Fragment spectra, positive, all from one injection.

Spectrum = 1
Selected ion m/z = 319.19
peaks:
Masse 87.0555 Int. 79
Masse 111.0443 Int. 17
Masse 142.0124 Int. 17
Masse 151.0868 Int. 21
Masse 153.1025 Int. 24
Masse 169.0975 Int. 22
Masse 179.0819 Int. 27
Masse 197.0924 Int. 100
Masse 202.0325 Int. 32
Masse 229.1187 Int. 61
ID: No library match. No formula scored well. Fragments with one fitting formula: 169.0975 C8H13N2O2+, 153.1025 C8H13N2O+, 111.0443 C6H7O2+, 87.0555 C3H7N2O+. Eluted at 4.3 min.

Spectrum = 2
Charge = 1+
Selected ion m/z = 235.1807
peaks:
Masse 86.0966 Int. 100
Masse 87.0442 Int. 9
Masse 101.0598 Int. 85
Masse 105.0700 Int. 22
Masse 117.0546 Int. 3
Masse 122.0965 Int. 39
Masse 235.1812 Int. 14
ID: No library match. No formula scored well. Fragments with one fitting formula: 122.0965 C8H12N+, 105.0700 C8H9+, 86.0966 C5H12N+. Possible markers: 86.0966 (leucine or isoleucine immonium). Eluted at 5.2 min.

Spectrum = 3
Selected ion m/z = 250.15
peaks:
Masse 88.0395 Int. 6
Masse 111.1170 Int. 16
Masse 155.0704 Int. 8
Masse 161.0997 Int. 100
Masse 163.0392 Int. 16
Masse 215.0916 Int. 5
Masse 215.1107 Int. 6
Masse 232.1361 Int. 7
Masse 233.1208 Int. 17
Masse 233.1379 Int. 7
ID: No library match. No formula scored well. Eluted at 4.8 min.

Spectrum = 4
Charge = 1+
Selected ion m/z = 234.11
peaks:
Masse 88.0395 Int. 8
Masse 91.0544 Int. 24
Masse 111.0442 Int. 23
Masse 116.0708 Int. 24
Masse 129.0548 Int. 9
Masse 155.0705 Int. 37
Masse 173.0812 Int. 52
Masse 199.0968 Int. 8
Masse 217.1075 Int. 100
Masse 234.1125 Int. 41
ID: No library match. No formula scored well. Fragments with one fitting formula: 155.0705 C8H11O3+, 129.0548 C6H9O3+, 116.0708 C5H10NO2+, 111.0442 C6H7O2+, 91.0544 C7H7+, 88.0395 C3H6NO2+. Possible markers: 91.0544 (benzyl or tropylium). Eluted at 4.6 min.

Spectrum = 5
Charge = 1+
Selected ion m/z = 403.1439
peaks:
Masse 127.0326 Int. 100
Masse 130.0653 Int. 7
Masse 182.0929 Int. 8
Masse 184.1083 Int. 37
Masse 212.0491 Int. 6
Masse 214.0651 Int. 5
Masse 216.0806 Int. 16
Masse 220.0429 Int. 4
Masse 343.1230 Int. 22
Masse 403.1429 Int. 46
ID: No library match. No formula scored well. Fragments with one fitting formula: 130.0653 C9H8N+. Eluted at 4.8 min.

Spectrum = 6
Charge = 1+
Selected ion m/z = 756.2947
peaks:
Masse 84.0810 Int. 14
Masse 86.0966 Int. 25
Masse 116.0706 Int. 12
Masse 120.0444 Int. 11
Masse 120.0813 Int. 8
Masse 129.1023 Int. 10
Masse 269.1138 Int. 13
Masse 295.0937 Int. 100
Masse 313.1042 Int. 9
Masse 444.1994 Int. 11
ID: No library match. No formula scored well. Fragments with one fitting formula: 129.1023 C6H13N2O+, 120.0813 C8H10N+, 116.0706 C5H10NO2+, 86.0966 C5H12N+, 84.0810 C5H10N+. Possible markers: 86.0966 (leucine or isoleucine immonium). Eluted at 5.1 min.

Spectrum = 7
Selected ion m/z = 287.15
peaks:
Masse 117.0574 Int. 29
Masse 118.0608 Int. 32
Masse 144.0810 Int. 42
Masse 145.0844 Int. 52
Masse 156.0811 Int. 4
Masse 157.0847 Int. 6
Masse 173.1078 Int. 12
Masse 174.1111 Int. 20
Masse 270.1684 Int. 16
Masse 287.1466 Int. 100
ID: Possibly a dimer of the ion at 144.0810. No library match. No formula scored well. Fragments with one fitting formula: 173.1078 C11H13N2+, 156.0811 C11H10N+, 144.0810 C10H10N+. Eluted at 5.0 min.

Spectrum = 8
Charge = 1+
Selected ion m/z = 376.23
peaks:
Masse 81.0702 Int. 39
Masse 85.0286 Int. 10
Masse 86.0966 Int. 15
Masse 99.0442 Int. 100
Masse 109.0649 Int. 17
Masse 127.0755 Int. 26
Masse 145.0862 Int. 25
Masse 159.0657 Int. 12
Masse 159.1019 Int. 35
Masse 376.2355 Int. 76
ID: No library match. No formula scored well. Fragments with one fitting formula: 159.1019 C8H15O3+, 145.0862 C7H13O3+, 127.0755 C7H11O2+, 109.0649 C7H9O+, 99.0442 C5H7O2+, 86.0966 C5H12N+, 85.0286 C4H5O2+, 81.0702 C6H9+. Possible markers: 86.0966 (leucine or isoleucine immonium). Eluted at 4.5 min.

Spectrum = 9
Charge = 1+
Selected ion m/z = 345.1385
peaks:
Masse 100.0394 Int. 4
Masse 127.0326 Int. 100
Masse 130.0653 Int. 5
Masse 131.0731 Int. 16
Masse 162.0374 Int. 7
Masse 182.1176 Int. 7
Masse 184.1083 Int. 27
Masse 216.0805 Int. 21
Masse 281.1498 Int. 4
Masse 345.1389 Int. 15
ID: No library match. No formula scored well. Eluted at 4.8 min.

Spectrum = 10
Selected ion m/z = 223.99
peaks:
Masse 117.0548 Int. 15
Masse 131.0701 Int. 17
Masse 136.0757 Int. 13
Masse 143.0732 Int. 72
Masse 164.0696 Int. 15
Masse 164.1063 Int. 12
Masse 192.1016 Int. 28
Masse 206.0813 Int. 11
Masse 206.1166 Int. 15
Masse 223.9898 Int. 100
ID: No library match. No formula scored well. Eluted at 4.0 min.

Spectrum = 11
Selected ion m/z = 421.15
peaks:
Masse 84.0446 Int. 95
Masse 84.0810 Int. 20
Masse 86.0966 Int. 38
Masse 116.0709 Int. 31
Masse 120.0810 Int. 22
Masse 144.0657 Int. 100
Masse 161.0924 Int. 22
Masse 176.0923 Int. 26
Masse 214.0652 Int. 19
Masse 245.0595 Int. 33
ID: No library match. No formula scored well. Fragments with one fitting formula: 161.0924 C6H13N2O3+, 144.0657 C6H10NO3+, 120.0810 C8H10N+, 116.0709 C5H10NO2+, 86.0966 C5H12N+, 84.0810 C5H10N+, 84.0446 C4H6NO+. Possible markers: 120.0810 (phenylalanine immonium), 86.0966 (leucine or isoleucine immonium), 84.0810 (lysine or pipecolate immonium). Eluted at 4.0 min.

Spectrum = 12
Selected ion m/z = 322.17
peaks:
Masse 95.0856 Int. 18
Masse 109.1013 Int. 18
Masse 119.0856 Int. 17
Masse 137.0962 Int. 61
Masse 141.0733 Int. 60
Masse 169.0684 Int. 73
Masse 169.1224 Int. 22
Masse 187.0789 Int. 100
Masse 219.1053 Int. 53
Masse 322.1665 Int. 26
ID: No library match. No formula scored well. Fragments with one fitting formula: 169.1224 C10H17O2+, 137.0962 C9H13O+, 119.0856 C9H11+, 109.1013 C8H13+, 95.0856 C7H11+. Eluted at 4.8 min.

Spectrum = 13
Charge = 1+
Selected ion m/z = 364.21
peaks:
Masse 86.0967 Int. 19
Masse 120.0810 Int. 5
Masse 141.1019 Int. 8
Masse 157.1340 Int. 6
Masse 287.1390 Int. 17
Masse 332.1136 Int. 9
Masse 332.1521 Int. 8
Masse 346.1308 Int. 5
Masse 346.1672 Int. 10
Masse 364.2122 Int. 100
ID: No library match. No formula scored well. Fragments with one fitting formula: 157.1340 C8H17N2O+, 120.0810 C8H10N+, 86.0967 C5H12N+. Possible markers: 120.0810 (phenylalanine immonium), 86.0967 (leucine or isoleucine immonium). Eluted at 5.1 min.

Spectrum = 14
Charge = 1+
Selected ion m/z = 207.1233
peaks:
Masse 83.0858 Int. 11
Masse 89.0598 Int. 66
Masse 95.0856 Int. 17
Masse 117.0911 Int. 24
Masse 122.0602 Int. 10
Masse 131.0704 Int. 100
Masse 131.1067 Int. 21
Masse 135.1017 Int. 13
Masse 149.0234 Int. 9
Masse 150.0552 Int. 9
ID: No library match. No formula scored well. Fragments with one fitting formula: 135.1017 C6H15O3+, 131.1067 C7H15O2+, 131.0704 C6H11O3+, 122.0602 C7H8NO+, 117.0911 C6H13O2+, 89.0598 C4H9O2+, 83.0858 C6H11+. Possible markers: 89.0598 (polyethylene glycol unit). Eluted at 3.9 min.

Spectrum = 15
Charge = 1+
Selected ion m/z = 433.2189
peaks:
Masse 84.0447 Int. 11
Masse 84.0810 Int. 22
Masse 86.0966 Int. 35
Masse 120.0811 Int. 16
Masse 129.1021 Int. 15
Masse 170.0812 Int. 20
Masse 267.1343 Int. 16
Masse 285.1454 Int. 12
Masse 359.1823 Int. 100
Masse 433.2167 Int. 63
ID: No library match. No formula scored well. Fragments with one fitting formula: 120.0811 C8H10N+, 86.0966 C5H12N+, 84.0810 C5H10N+, 84.0447 C4H6NO+. Possible markers: 120.0811 (phenylalanine immonium), 86.0966 (leucine or isoleucine immonium), 84.0810 (lysine or pipecolate immonium). Eluted at 4.2 min.

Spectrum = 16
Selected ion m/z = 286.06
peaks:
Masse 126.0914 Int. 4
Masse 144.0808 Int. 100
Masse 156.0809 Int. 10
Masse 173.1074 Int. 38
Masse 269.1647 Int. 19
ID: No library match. No formula scored well. Eluted at 5.0 min.

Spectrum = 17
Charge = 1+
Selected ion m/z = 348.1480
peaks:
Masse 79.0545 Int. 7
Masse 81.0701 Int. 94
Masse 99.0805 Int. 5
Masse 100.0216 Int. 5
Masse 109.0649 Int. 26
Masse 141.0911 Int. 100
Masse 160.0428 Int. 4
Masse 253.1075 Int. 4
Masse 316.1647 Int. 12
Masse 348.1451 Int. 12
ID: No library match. No formula scored well. Fragments with one fitting formula: 141.0911 C8H13O2+, 109.0649 C7H9O+, 81.0701 C6H9+, 79.0545 C6H7+. Eluted at 5.1 min.

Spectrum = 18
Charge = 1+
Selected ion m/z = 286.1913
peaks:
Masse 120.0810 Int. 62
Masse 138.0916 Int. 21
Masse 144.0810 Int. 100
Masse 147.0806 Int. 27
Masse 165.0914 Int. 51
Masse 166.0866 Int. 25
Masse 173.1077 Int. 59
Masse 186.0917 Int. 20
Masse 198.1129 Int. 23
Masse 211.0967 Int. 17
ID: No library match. No formula scored well. Fragments with one fitting formula: 173.1077 C11H13N2+, 144.0810 C10H10N+, 138.0916 C8H12NO+, 120.0810 C8H10N+. Possible markers: 120.0810 (phenylalanine immonium). Eluted at 5.0 min.

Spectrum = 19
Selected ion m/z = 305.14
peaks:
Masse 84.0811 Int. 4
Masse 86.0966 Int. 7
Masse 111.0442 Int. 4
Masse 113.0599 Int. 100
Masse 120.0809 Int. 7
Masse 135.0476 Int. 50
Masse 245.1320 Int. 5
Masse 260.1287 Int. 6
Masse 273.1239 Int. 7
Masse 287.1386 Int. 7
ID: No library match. No formula scored well. Fragments with one fitting formula: 120.0809 C8H10N+, 113.0599 C6H9O2+, 86.0966 C5H12N+. Eluted at 4.2 min.

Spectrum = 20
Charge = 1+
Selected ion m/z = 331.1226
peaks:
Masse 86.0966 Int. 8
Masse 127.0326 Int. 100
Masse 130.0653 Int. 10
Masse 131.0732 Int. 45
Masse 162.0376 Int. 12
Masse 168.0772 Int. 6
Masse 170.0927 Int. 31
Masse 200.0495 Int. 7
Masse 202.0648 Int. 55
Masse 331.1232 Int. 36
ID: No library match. No formula scored well. Fragments with one fitting formula: 170.0927 C7H12N3O2+, 130.0653 C9H8N+, 86.0966 C5H12N+. Eluted at 4.0 min.

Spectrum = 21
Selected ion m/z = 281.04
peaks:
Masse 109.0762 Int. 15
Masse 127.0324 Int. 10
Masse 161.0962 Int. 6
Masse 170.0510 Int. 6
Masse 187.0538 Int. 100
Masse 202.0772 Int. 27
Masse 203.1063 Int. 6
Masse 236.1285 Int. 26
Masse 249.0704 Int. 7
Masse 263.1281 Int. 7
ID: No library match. No formula scored well. Eluted at 5.2 min.

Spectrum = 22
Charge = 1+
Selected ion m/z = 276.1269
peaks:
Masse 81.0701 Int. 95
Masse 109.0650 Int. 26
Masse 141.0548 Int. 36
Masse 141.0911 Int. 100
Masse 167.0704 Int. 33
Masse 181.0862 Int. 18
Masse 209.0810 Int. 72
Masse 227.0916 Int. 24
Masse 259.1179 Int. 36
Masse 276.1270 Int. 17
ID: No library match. No formula scored well. Fragments with one fitting formula: 141.0911 C8H13O2+, 141.0548 C7H9O3+, 109.0650 C7H9O+, 81.0701 C6H9+. Eluted at 4.8 min.

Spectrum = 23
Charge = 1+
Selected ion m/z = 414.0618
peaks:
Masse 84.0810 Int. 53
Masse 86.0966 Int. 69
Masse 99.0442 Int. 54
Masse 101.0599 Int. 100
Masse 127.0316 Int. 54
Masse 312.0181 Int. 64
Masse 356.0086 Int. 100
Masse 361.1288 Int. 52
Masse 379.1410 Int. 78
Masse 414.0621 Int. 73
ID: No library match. No formula scored well. Fragments with one fitting formula: 101.0599 C5H9O2+, 99.0442 C5H7O2+, 86.0966 C5H12N+, 84.0810 C5H10N+. Possible markers: 86.0966 (leucine or isoleucine immonium), 84.0810 (lysine or pipecolate immonium). Eluted at 3.9 min.

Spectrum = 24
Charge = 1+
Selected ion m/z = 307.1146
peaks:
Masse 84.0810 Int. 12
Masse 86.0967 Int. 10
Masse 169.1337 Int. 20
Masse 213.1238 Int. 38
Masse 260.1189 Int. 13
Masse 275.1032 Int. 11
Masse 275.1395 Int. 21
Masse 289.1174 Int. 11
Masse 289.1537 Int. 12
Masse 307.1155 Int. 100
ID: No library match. No formula scored well. Fragments with one fitting formula: 86.0967 C5H12N+, 84.0810 C5H10N+. Possible markers: 86.0967 (leucine or isoleucine immonium), 84.0810 (lysine or pipecolate immonium). Eluted at 4.0 min.

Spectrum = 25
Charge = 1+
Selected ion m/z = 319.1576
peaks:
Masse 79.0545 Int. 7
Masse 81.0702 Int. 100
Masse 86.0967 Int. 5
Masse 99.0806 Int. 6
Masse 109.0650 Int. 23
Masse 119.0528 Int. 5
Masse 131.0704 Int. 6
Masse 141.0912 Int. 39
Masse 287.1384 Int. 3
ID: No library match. No formula scored well. Fragments with one fitting formula: 141.0912 C8H13O2+, 131.0704 C6H11O3+, 109.0650 C7H9O+, 99.0806 C6H11O+, 81.0702 C6H9+, 79.0545 C6H7+. Eluted at 4.2 min.

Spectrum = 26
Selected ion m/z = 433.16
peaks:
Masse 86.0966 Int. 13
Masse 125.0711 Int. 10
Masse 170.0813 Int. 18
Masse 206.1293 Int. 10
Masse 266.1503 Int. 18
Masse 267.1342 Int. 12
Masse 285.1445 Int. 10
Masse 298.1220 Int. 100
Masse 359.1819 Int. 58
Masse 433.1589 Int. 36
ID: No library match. No formula scored well. Fragments with one fitting formula: 170.0813 C8H12NO3+, 125.0711 C6H9N2O+, 86.0966 C5H12N+. Eluted at 4.1 min.

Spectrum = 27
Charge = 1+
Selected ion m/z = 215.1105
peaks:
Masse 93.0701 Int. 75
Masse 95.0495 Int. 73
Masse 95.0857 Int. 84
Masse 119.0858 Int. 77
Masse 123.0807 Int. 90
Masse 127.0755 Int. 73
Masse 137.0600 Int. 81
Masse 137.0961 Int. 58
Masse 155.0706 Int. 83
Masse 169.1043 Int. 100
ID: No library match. No formula scored well. Fragments with one fitting formula: 137.0961 C9H13O+, 127.0755 C7H11O2+, 123.0807 C8H11O+, 95.0857 C7H11+, 95.0495 C6H7O+, 93.0701 C7H9+. Eluted at 5.0 min.

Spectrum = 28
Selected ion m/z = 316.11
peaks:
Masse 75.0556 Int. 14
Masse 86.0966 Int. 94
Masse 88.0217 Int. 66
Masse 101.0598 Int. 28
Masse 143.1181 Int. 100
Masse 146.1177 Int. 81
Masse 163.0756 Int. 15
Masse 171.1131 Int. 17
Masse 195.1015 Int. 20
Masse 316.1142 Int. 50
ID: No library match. No formula scored well. Fragments with one fitting formula: 101.0598 C5H9O2+, 86.0966 C5H12N+, 75.0556 C2H7N2O+. Possible markers: 86.0966 (leucine or isoleucine immonium). Eluted at 5.1 min.

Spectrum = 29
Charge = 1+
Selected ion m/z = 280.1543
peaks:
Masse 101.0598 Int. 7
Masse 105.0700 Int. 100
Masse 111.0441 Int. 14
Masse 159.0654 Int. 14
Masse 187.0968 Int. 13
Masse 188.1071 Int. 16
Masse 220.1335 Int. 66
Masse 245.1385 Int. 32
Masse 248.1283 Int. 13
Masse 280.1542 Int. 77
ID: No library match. No formula scored well. Fragments with one fitting formula: 111.0441 C6H7O2+, 105.0700 C8H9+, 101.0598 C5H9O2+. Eluted at 4.7 min.

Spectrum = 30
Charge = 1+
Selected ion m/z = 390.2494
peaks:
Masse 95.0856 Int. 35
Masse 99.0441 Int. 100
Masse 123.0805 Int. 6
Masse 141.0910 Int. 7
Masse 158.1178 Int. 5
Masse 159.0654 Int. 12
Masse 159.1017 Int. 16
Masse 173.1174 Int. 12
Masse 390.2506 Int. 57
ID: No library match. No formula scored well. Fragments with one fitting formula: 173.1174 C9H17O3+, 159.1017 C8H15O3+, 141.0910 C8H13O2+, 123.0805 C8H11O+, 99.0441 C5H7O2+, 95.0856 C7H11+. Eluted at 5.1 min.

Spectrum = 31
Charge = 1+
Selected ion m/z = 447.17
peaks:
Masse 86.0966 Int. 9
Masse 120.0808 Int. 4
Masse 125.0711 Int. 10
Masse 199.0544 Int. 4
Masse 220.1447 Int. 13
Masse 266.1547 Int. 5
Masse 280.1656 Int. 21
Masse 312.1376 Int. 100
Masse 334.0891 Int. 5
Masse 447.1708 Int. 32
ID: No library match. No formula scored well. Fragments with one fitting formula: 125.0711 C6H9N2O+, 86.0966 C5H12N+. Eluted at 4.7 min.

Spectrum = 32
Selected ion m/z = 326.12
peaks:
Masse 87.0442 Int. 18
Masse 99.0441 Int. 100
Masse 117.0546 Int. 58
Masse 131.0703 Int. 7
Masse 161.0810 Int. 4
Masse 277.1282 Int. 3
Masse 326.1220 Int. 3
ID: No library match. No formula scored well. Fragments with one fitting formula: 131.0703 C6H11O3+, 117.0546 C5H9O3+, 99.0441 C5H7O2+, 87.0442 C4H7O2+. Eluted at 4.9 min.

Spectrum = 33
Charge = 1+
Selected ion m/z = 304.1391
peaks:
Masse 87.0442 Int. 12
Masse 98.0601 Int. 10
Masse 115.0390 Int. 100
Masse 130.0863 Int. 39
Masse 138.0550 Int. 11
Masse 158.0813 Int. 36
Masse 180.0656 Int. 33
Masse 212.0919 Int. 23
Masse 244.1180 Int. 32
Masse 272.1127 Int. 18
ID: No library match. No formula scored well. Fragments with one fitting formula: 158.0813 C7H12NO3+, 138.0550 C7H8NO2+, 130.0863 C6H12NO2+, 115.0390 C5H7O3+, 98.0601 C5H8NO+, 87.0442 C4H7O2+. Eluted at 4.9 min.

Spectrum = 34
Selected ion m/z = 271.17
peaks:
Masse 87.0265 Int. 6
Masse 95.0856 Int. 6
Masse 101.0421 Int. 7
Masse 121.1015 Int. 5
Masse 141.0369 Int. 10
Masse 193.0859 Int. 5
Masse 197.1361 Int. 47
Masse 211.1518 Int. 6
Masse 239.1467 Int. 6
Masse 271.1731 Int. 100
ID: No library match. No formula scored well. Fragments with one fitting formula: 121.1015 C9H13+, 95.0856 C7H11+. Eluted at 4.5 min.

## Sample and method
Source given for the study: environmental samples
MS platform: Q Exactive
Material: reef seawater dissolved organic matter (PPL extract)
Extract: solid-phase extraction (PPL)
Setting: coral reef, Moorea
Study: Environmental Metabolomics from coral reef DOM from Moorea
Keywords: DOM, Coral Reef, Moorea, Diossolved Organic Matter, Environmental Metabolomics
